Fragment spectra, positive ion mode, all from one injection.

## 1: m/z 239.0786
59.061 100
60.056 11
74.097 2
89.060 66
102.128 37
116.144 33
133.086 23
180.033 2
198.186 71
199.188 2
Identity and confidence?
Small ions: 102.128 C6H16N+, 89.060 C4H9O2+, 59.061 C2H7N2+. No confident formula. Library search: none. Elutes at 101 s.

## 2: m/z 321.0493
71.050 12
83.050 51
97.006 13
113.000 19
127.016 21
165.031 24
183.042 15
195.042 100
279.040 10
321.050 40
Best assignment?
Neutral losses: C2H2O to 279.040. No confident formula. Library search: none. Elutes at 99 s.

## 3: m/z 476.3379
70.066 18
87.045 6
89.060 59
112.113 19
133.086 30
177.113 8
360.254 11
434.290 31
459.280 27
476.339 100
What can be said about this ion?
Neutral losses: C3H6 to 434.290. Tentative composition C28H46NO5+. The call may need more than this one scan. Confidence 0.61. Elutes at 102 s.

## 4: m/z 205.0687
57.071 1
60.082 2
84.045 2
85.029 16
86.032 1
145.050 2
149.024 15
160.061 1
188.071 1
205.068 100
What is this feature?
Neutral losses: C2H4O2 to 145.050. Fragments: 145.050 C6H9O4+, 85.029 C4H5O2+, 57.071 C4H9+. Likely Mannitol, OCC(O)C(O)C(O)C(O)CO or a close isomer (C6H14O6, [M+Na]+). Elutes at 98 s.

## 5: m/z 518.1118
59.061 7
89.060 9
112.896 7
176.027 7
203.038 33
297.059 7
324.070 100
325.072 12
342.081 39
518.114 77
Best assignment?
Neutral losses: C6H8O6 to 342.081. Tentatively 1-hydroxymidazolam beta-glucuronide, O=C(O)C1OC(OCc2ncc3n2-c2ccc(Cl)cc2C(c2ccccc2F)=NC3)C(O)C(O)C1O or a related isomer (C24H21ClFN3O7, [M+H]+). Class: Benzodiazepines. Confidence 0.60. Elutes at 102 s.
Ranked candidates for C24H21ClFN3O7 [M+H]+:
- 1-hydroxymidazolam beta-glucuronide, O=C(O)C1OC(OCc2ncc3n2-c2ccc(Cl)cc2C(c2ccccc2F)=NC3)C(O)C(O)C1O: 0.60
- O=C(O)C1OC(OCc2cnc3n2-c2ccc(Cl)cc2C(c2ccccc2F)=NC3)C(O)C(O)C1O: 0.08
- 4-hydroxymidazolam beta-glucuronide, Cc1ncc2n1-c1ccc(Cl)cc1C(c1ccccc1F)=NC2OC1OC(C(=O)O)C(O)C(O)C1O: 0.07
- other: 0.25

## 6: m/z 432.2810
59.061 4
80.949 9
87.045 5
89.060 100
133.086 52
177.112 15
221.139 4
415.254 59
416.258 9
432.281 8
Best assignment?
Neutral losses: NH3 to 415.254. Fragment formulas: 415.254 C18H39O10+, 133.086 C6H13O3+, 89.060 C4H9O2+. [M+NH4]+ of C18H38O10, probably Nonaethylene glycol, OCCOCCOCCOCCOCCOCCOCCOCCOCCO. Class: Organooxygen compounds. Confidence 0.87. Elutes at 98 s.
Ranked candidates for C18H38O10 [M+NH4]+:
- Nonaethylene glycol, OCCOCCOCCOCCOCCOCCOCCOCCOCCO: 0.87
- other: 0.13

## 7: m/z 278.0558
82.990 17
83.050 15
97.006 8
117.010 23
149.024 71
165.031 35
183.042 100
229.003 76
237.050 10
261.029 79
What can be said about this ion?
Neutral losses: NH3 to 261.029. Main product ions: 261.029 C6H15O7P2+, 229.003 C5H11O6P2+. Tentative composition C6H18NO7P2+. Confidence 0.52. Elutes at 99 s.

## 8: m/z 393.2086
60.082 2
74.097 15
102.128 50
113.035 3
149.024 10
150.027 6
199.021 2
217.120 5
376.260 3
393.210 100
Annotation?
Tentative composition C16H34NaO9+. Another ion of the same compound would help confirm this. Elutes at 100 s.

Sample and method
Organism: Homo sapiens
MS platform: Q-Exactive
Preparation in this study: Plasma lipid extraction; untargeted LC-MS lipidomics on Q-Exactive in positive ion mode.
Clinical group: early-stage lung cancer
Material: plasma
Method: positive mode LC-MS, Q-Exactive
Study: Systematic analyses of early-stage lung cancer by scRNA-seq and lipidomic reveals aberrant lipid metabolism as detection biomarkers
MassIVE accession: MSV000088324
